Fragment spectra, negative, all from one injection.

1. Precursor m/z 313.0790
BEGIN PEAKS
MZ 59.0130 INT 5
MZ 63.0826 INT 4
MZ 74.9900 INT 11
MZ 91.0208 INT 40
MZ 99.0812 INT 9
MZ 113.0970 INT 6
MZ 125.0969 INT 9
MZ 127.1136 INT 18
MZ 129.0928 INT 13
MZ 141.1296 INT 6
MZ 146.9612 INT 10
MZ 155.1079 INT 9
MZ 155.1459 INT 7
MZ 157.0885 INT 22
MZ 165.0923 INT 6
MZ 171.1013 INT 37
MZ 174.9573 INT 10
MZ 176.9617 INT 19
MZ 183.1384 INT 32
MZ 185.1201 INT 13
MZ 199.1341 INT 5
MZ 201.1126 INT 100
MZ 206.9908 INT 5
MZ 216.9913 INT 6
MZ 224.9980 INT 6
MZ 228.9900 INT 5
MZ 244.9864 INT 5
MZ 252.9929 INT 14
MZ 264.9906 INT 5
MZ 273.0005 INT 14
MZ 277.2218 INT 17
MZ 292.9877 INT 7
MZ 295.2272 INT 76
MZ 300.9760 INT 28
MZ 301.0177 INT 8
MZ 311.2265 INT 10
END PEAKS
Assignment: No annotation. The spectrum may be mixed. RT = 446 s CE 40.

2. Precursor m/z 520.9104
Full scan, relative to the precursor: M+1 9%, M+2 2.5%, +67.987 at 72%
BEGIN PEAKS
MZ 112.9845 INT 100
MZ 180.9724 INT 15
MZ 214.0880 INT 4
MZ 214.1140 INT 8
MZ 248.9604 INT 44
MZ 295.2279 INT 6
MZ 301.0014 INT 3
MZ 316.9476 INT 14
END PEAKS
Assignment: Likely inorganic or metal-containing ion. RT = 446 s CE 40.

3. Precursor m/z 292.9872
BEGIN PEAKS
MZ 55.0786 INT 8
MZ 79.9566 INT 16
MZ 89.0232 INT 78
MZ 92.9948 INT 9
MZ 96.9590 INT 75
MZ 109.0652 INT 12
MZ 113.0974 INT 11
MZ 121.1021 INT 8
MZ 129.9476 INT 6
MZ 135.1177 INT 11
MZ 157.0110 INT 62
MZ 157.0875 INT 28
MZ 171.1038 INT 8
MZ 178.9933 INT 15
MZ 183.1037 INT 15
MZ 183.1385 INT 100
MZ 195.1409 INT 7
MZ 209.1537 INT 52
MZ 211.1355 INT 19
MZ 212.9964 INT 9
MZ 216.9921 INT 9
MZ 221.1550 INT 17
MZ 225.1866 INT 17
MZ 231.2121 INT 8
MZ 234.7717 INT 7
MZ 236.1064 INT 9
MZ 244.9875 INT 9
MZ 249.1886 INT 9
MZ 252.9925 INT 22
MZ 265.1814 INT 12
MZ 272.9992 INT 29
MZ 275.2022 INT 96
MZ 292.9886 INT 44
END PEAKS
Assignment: No annotation. The spectrum may be mixed. RT = 447 s CE 40.

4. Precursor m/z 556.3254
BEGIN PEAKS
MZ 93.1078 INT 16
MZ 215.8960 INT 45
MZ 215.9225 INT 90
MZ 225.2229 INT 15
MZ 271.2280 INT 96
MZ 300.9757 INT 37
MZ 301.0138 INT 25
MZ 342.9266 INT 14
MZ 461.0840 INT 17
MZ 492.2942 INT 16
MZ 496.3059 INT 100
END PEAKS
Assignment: Composition C25H51NO10P-; not identified further. This scan alone may not settle the call. The spectrum may be mixed. RT = 448 s CE 40.

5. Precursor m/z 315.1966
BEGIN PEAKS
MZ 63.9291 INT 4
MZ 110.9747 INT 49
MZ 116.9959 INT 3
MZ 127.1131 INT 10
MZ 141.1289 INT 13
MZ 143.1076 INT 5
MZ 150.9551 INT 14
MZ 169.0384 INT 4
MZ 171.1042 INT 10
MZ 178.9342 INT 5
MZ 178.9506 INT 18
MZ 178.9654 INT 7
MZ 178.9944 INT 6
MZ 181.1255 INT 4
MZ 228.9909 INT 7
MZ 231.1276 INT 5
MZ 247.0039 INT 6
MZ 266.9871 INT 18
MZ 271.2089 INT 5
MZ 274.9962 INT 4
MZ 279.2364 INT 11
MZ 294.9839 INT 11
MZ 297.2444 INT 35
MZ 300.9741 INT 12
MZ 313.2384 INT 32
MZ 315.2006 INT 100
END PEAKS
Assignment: Tentative composition C20H27O3-. This ion alone may not settle the call. The spectrum may be mixed. RT = 448 s CE 40.

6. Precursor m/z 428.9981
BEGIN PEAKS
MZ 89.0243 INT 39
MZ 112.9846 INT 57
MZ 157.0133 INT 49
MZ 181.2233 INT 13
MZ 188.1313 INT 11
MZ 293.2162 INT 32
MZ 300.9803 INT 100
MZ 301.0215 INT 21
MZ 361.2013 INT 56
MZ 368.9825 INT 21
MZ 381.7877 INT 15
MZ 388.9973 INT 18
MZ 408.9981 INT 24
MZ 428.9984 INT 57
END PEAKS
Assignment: No confident match or formula. The spectrum may be mixed. RT = 448 s CE 40.

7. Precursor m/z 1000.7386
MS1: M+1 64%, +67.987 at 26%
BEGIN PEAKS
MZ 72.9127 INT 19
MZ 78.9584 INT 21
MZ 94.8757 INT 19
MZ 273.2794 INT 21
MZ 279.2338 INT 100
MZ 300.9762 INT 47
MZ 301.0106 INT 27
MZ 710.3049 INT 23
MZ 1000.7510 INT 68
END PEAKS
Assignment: Tentative composition C59H103NO9P-. RT = 448 s CE 40.

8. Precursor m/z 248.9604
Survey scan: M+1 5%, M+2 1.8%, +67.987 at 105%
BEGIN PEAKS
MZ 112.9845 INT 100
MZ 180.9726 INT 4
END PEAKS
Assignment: Reads as salt cluster ion (C4O4F6Na-). RT = 448 s CE 40.

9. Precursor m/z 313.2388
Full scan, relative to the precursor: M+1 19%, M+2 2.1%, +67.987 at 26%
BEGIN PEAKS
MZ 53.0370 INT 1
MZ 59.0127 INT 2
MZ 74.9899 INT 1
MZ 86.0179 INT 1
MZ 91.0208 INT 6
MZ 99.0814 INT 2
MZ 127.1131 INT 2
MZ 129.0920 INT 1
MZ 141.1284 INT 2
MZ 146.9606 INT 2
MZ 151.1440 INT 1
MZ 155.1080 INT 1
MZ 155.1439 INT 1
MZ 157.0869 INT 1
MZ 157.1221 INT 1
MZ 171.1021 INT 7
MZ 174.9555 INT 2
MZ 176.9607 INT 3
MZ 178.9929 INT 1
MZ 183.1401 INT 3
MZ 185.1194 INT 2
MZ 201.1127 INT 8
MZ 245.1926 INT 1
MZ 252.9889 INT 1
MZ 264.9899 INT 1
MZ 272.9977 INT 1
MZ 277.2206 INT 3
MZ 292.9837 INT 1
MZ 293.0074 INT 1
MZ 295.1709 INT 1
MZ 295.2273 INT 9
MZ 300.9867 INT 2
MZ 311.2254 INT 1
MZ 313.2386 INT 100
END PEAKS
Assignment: Not annotated. RT = 448 s CE 40.

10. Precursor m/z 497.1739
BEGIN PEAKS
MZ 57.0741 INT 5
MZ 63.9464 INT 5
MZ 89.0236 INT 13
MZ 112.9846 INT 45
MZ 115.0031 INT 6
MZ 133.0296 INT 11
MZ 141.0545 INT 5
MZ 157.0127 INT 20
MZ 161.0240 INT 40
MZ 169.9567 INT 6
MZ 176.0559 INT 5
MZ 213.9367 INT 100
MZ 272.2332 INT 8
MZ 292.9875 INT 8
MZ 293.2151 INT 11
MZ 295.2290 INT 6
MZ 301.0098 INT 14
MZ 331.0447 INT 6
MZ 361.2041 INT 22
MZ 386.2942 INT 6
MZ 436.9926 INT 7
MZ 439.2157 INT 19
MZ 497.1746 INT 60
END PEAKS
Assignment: No confident match or formula. The spectrum may be mixed. RT = 448 s CE 40.

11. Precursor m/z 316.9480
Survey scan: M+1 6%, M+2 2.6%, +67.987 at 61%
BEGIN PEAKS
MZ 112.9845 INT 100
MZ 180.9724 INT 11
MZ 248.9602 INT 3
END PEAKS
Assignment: Reads as salt cluster ion (C5HO6F6Na2-). RT = 449 s CE 40.

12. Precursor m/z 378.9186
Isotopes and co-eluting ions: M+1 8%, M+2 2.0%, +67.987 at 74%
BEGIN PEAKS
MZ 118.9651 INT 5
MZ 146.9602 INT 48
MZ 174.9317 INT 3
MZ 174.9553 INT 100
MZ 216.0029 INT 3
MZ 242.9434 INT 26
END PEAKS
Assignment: Likely inorganic or metal-containing ion. RT = 449 s CE 40.

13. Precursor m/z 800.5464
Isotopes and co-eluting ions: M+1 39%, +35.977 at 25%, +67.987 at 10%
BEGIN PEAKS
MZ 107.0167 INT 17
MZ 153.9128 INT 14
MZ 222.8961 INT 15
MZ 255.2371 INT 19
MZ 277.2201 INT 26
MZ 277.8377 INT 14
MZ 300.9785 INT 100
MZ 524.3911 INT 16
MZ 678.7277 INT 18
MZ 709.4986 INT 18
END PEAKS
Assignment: Tentative composition C43H79NO10P-. RT = 449 s CE 40.

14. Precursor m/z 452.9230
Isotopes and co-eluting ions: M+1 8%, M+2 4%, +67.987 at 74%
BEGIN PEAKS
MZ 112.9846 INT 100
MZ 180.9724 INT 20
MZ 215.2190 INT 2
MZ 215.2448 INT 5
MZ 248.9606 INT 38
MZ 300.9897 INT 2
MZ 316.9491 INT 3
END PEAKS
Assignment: Likely inorganic or metal-containing ion. RT = 450 s CE 40.

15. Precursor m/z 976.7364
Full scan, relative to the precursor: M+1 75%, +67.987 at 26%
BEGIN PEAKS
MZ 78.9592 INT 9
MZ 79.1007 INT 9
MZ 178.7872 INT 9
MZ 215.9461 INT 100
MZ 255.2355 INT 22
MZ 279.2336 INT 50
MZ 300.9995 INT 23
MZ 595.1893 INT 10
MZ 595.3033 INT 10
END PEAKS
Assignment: Tentative composition C57H103NO9P-. This scan alone may not settle the call. RT = 450 s CE 40.

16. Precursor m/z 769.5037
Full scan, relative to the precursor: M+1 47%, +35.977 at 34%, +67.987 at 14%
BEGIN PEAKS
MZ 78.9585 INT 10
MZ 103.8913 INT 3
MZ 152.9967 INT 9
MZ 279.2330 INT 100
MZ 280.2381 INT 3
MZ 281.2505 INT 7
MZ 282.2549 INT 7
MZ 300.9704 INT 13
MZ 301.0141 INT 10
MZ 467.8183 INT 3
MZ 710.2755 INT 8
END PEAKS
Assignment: Tentative composition C42H74O10P-. RT = 451 s CE 40.

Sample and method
Sample origin: Triticum aestivum
MS platform: Thermo Q Exactive HF-X Orbitrap
Study design: Two high-quality wheat cultivars with different processing quality were compared by untargeted metabolomics of mature grains. The design compares cultivar ZM7698 with ZM22 (the control), with six replicates each, in positive and negative ionisation modes.
Sample: extract: 80% methanol; strain: Zhoumai 22; material: grain; method: negative polarity, C18; sample source: wheat grains
Title: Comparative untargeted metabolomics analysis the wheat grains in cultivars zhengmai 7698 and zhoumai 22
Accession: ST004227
